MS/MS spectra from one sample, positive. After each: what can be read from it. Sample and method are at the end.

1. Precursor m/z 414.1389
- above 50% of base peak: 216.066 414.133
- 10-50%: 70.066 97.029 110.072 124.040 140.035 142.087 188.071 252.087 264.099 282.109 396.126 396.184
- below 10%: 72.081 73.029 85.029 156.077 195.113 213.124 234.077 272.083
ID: Neutral losses: C6H10O5 to 252.087. Fragments with one fitting formula: 156.077 C6H10N3O2+, 142.087 C7H12NO2+, 140.035 C6H6NO3+, 124.040 C6H6NO2+, 110.072 C5H8N3+, 97.029 C5H5O2+, 85.029 C4H5O2+, 73.029 C3H5O2+, 72.081 C4H10N+, 70.066 C4H8N+. Formula: undetermined. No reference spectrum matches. Retention time: 287 s.

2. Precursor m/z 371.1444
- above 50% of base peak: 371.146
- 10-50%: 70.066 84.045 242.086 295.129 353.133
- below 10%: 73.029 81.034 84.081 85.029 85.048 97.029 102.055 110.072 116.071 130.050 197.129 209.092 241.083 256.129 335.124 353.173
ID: Neutral losses: 2 H2O to 335.124, C6H10O5 to 209.092. Fragments with one fitting formula: 130.050 C5H8NO3+, 116.071 C5H10NO2+, 110.072 C5H8N3+, 102.055 C4H8NO2+, 97.029 C5H5O2+, 85.029 C4H5O2+, 84.081 C5H10N+, 84.045 C4H6NO+, 81.034 C5H5O+, 73.029 C3H5O2+, 70.066 C4H8N+. Commonly read as 110.072 (histidine immonium), 84.081 (lysine or pipecolate immonium), 84.045 (glutamate or glutamine fragment), though other structures fit. Formula: undetermined. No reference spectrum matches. Retention time: 287 s.

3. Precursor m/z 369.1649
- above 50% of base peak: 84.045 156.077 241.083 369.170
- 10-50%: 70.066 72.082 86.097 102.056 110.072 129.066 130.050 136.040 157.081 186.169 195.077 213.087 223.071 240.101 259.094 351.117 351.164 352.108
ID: Fragments with one fitting formula: 156.077 C6H10N3O2+, 130.050 C5H8NO3+, 129.066 C5H9N2O2+, 110.072 C5H8N3+, 102.056 C4H8NO2+, 86.097 C5H12N+, 84.045 C4H6NO+, 72.082 C4H10N+, 70.066 C4H8N+. Commonly read as 110.072 (histidine immonium), 86.097 (leucine or isoleucine immonium), 84.045 (glutamate or glutamine fragment), though other structures fit. Formula: undetermined. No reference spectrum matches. Retention time: 288 s.

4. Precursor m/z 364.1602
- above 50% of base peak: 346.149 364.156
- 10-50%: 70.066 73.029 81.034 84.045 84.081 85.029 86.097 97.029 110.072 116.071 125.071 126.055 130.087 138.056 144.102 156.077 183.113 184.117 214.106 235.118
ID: Neutral losses: C5H7NO3 to 235.118. Fragments with one fitting formula: 156.077 C6H10N3O2+, 138.056 C7H8NO2+, 130.087 C6H12NO2+, 126.055 C6H8NO2+, 125.071 C6H9N2O+, 116.071 C5H10NO2+, 110.072 C5H8N3+, 97.029 C5H5O2+, 86.097 C5H12N+, 85.029 C4H5O2+, 84.081 C5H10N+, 84.045 C4H6NO+, 81.034 C5H5O+, 73.029 C3H5O2+, 70.066 C4H8N+. Commonly read as 110.072 (histidine immonium), 84.081 (lysine or pipecolate immonium), 70.066 (proline immonium), though other structures fit. Formula: undetermined. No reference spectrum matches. Retention time: 288 s.

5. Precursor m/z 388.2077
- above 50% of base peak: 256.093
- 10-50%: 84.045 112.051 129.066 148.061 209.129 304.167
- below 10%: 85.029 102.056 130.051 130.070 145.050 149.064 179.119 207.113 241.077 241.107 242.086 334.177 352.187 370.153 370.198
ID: Fragments with one fitting formula: 130.051 C5H8NO3+, 129.066 C5H9N2O2+, 112.051 C4H6N3O+, 102.056 C4H8NO2+, 85.029 C4H5O2+, 84.045 C4H6NO+. Commonly read as 84.045 (glutamate or glutamine fragment), though other structures fit. Formula: undetermined. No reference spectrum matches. Retention time: 288 s.

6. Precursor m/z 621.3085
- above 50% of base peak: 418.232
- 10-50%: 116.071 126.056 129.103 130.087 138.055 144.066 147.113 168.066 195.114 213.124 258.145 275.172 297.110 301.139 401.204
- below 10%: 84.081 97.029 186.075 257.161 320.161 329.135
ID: Neutral losses: C8H13NO5 to 418.232. Fragments with one fitting formula: 168.066 C8H10NO3+, 147.113 C6H15N2O2+, 144.066 C6H10NO3+, 138.055 C7H8NO2+, 130.087 C6H12NO2+, 129.103 C6H13N2O+, 126.056 C6H8NO2+, 116.071 C5H10NO2+, 97.029 C5H5O2+, 84.081 C5H10N+. Formula: undetermined. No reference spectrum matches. Retention time: 288 s.

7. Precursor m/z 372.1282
- above 50% of base peak: 70.066 [C4H8N+] 164.108 [C10H14NO+] 325.141 372.131 [precursor]
- 10-50%: 81.034 [C5H5O+] 84.045 [C4H6NO+] 86.097 [C5H12N+] 97.029 [C5H5O2+] 102.055 [C4H8NO2+] 110.072 127.040 [C6H7O3+] 161.060 [C10H9O2+] 169.098 194.118 [C11H16NO2+] 196.134 [C11H18NO2+] 204.098 212.056 [C9H10NO5+] 212.128 [C11H18NO3+] 222.077 [C11H12NO4+] 354.114 354.162 355.156
ID: Best ion formula, uncertain: C16H22NO9+. Another ion of the same compound would help confirm this. Estimated probability 0.69. Retention time: 288 s.

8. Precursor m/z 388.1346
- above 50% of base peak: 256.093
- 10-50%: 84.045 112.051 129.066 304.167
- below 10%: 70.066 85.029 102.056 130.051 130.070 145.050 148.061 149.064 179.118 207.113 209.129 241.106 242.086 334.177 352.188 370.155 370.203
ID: Neutral losses: C5H8O4 to 256.093. Ranked ion formulas (unconfirmed): C15H22N3O9+ (score 0.56, explains 71%). If right, neutral C15H21N3O9, [M+H]+. Assuming C15H22N3O9+: main product ions: 256.093 C10H14N3O5+, 209.129 C11H17N2O2+, 207.113 C11H15N2O2+, 179.118 C10H15N2O+, 148.061 C5H10NO4+, 145.050 C6H9O4+, 130.051 C5H8NO3+, 129.066 C5H9N2O2+, 112.051 C4H6N3O+, 102.056 C4H8NO2+, 85.029 C4H5O2+, 84.045 C4H6NO+. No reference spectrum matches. Retention time: 288 s.

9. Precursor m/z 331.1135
- above 50% of base peak: 152.071 [C8H10NO2+] 170.082 [C8H12NO3+]
- 10-50%: 70.066 [C4H8N+] 85.029 [C4H5O2+] 97.029 [C5H5O2+] 127.039 [C6H7O3+] 134.060 [C8H8NO+] 147.077 [C5H11N2O3+] 199.072 [C8H11N2O4+] 285.145 313.139
- below 10%: 69.034 [C4H5O+] 72.082 [C4H10N+] 81.034 [C5H5O+] 84.081 [C5H10N+] 86.097 [C5H12N+] 130.050 [C5H8NO3+] 145.050 [C6H9O4+] 218.114 267.099 [C12H15N2O5+] 295.093 [C13H15N2O6+] 295.126
ID: Best ion formula, uncertain: C13H19N2O8+. Estimated probability 0.80. Retention time: 288 s.

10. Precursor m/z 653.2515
- above 50% of base peak: 110.072 [C5H8N3+] 156.077 [C6H10N3O2+]
- 10-50%: 240.099 [C10H14N3O4+] 241.083 [C10H13N2O5+] 249.099 [C11H13N4O3+] 267.110 [C11H15N4O4+] 369.141 378.140 [C15H24NO10+] 653.258 [precursor]
- below 10%: 73.029 84.045 [C4H6NO+] 85.029 97.029 101.072 [C4H9N2O+] 102.055 [C4H8NO2+] 129.066 [C5H9N2O2+] 221.104 258.109 285.122 352.113 396.152 635.239
ID: Best ion formula, uncertain: C26H37N8O12+. Estimated probability 0.88. Retention time: 288 s.

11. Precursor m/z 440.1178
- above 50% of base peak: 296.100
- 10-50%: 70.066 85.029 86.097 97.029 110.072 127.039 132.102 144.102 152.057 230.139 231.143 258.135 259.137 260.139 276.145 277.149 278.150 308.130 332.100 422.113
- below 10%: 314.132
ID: Fragments with one fitting formula: 144.102 C7H14NO2+, 132.102 C6H14NO2+, 127.039 C6H7O3+, 110.072 C5H8N3+, 97.029 C5H5O2+, 86.097 C5H12N+, 85.029 C4H5O2+, 70.066 C4H8N+. Commonly read as 110.072 (histidine immonium), 70.066 (proline immonium), though other structures fit. Formula: undetermined. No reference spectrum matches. Retention time: 289 s.

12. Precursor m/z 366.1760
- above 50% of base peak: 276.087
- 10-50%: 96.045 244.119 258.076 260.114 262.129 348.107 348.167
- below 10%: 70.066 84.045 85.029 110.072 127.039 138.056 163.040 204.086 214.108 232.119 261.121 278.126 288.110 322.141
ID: Neutral losses: H2O to 348.167. Fragments with one fitting formula: 138.056 C7H8NO2+, 127.039 C6H7O3+, 110.072 C5H8N3+, 96.045 C5H6NO+, 85.029 C4H5O2+, 84.045 C4H6NO+, 70.066 C4H8N+. Formula: undetermined. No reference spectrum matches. Retention time: 289 s.

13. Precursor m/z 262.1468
- above 50% of base peak: 86.097 [C5H12N+]
- 10-50%: 72.082 [C4H10N+] 87.100 118.050 [C4H8NO3+] 140.107 [C8H14NO+] 150.066 187.028 200.129 [C10H18NO3+] 218.140 228.124 246.135
- below 10%: 70.066 [C4H8N+] 81.034 [C5H5O+] 88.104 98.976 132.103 [C6H14NO2+] 144.981 148.061 149.064 [C6H13O2S+] 156.078 156.981 170.997
ID: Best ion formula, uncertain: C12H24NO3S+. This spectrum alone may not be enough to confirm it. Estimated probability 0.60. Retention time: 289 s.

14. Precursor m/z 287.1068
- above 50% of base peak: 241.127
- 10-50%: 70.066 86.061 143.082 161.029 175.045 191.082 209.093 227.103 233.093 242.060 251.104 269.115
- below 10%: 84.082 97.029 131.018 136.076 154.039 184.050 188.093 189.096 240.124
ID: Fragments with one fitting formula: 143.082 C6H11N2O2+, 136.076 C8H10NO+, 97.029 C5H5O2+, 86.061 C4H8NO+, 84.082 C5H10N+, 70.066 C4H8N+. Formula: undetermined. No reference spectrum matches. Retention time: 289 s.

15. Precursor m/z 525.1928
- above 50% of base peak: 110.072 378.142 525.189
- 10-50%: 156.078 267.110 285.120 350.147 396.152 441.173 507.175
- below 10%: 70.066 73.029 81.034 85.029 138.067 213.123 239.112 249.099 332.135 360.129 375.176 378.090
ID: Neutral losses: C5H7NO3 to 396.152. Fragments with one fitting formula: 156.078 C6H10N3O2+, 110.072 C5H8N3+, 70.066 C4H8N+. Commonly read as 110.072 (histidine immonium), though other structures fit. Formula: undetermined. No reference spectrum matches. Retention time: 289 s.

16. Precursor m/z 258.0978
- above 50% of base peak: 143.058 212.129
- 10-50%: 81.034 [C5H5O+] 86.097 [C5H12N+] 97.029 [C5H5O2+] 112.040 [C5H6NO2+] 164.107 210.113
- below 10%: 111.045 127.039 138.055 [C7H8NO2+] 140.107 154.050 156.066 [C7H10NO3+] 168.102 [C9H14NO2+] 182.118 184.061 [C8H10NO4+] 194.118 202.071 [C8H12NO5+] 205.098 223.109 241.119
ID: Best ion formula, uncertain: C11H16NO6+. Another ion of the same compound would help confirm this. Estimated probability 0.76. Retention time: 289 s.

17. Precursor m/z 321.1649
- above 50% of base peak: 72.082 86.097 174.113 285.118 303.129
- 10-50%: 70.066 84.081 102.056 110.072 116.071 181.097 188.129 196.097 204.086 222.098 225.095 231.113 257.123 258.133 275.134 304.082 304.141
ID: Neutral losses: NH3 to 304.141. Fragments with one fitting formula: 174.113 C8H16NO3+, 116.071 C5H10NO2+, 110.072 C5H8N3+, 102.056 C4H8NO2+, 86.097 C5H12N+, 84.081 C5H10N+, 72.082 C4H10N+, 70.066 C4H8N+. Commonly read as 110.072 (histidine immonium), 86.097 (leucine or isoleucine immonium), 84.081 (lysine or pipecolate immonium), though other structures fit. Formula: undetermined. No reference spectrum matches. Retention time: 289 s.

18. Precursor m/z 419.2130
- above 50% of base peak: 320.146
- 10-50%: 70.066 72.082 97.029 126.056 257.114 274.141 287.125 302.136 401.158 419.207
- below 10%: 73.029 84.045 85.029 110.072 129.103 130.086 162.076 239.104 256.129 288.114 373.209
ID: Ranked ion formulas (unconfirmed): C17H31N4O8+ (score 0.55, explains 92%). If right, neutral C17H30N4O8, [M+H]+. Assuming C17H31N4O8+: main product ions: 373.209 C16H29N4O6+, 320.146 C12H22N3O7+, 302.136 C12H20N3O6+, 287.125 C12H19N2O6+, 274.141 C11H20N3O5+, 257.114 C11H17N2O5+, 239.104 C11H15N2O4+, 162.076 C6H12NO4+, 130.086 C6H12NO2+, 129.103 C6H13N2O+, 126.056 C6H8NO2+, 110.072 C5H8N3+, 97.029 C5H5O2+, 85.029 C4H5O2+, 84.045 C4H6NO+, 73.029 C3H5O2+, 72.082 C4H10N+, 70.066 C4H8N+. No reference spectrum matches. Retention time: 289 s.

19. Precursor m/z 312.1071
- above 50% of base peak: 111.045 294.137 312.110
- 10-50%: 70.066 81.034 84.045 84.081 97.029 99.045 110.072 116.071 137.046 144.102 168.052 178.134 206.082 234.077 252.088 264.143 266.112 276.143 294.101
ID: Neutral losses: C2H4O2 to 252.088. Fragments with one fitting formula: 144.102 C7H14NO2+, 137.046 C5H5N4O+, 116.071 C5H10NO2+, 111.045 C6H7O2+, 110.072 C5H8N3+, 99.045 C5H7O2+, 97.029 C5H5O2+, 84.081 C5H10N+, 84.045 C4H6NO+, 81.034 C5H5O+, 70.066 C4H8N+. Commonly read as 110.072 (histidine immonium), 84.081 (lysine or pipecolate immonium), 84.045 (glutamate or glutamine fragment), though other structures fit. Formula: undetermined. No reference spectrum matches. Retention time: 290 s.

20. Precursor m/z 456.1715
- above 50% of base peak: 258.134 [C12H20NO5+] 276.145 [C12H22NO6+]
- 10-50%: 132.102 [C6H14NO2+] 210.113 [C11H16NO3+] 230.139 [C11H20NO4+] 248.150 [C11H22NO5+]
- below 10%: 69.034 85.029 [C4H5O2+] 86.097 [C5H12N+] 88.040 [C3H6NO2+] 97.029 127.039 [C6H7O3+] 144.102 [C7H14NO2+] 145.050 [C6H9O4+] 212.129 392.193 438.199
ID: Best ion formula, uncertain: C17H30NO13+. Another ion of the same compound would help confirm this. Estimated probability 0.63. Retention time: 290 s.

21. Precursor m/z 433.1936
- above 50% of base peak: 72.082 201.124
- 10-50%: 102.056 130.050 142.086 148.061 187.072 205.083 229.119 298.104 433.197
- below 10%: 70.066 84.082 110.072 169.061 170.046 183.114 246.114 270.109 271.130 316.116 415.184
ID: Fragments with one fitting formula: 170.046 C7H8NO4+, 169.061 C7H9N2O3+, 148.061 C5H10NO4+, 130.050 C5H8NO3+, 102.056 C4H8NO2+, 84.082 C5H10N+, 72.082 C4H10N+, 70.066 C4H8N+. Ranked ion formulas (unconfirmed): C17H29N4O9+ (score 0.13, explains 94%); C18H25N8O5+ (score 0.09, explains 94%). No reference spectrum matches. Retention time: 290 s.

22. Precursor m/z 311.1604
- above 50% of base peak: 263.140 [C14H19N2O3+] 311.162 [precursor]
- 10-50%: 70.066 [C4H8N+] 81.034 [C5H5O+] 126.092 [C7H12NO+] 164.107 [C10H14NO+] 169.110 293.114
- below 10%: 72.082 [C4H10N+] 84.081 [C5H10N+] 96.045 [C5H6NO+] 110.072 111.045 [C6H7O2+] 136.076 [C8H10NO+] 140.108 [C8H14NO+] 178.134 206.082 [C11H12NO3+] 264.142 275.139 [C15H19N2O3+] 293.151 [C15H21N2O4+] 294.100 294.136 [C15H20NO5+]
ID: Best ion formula, uncertain: C15H23N2O5+. This spectrum alone may not be enough to confirm it. Estimated probability 0.69. Retention time: 290 s.

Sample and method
Source given for the study: cereal vinegar sediment (food)
Instrument: Q Exactive HF-X
Preparation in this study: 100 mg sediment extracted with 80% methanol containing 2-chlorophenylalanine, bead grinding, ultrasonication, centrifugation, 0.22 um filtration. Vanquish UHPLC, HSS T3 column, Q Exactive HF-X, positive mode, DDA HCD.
Material: cereal vinegar sediment
Extract: 80% methanol
Method: positive mode, HSS T3, Q Exactive HF-X
Title: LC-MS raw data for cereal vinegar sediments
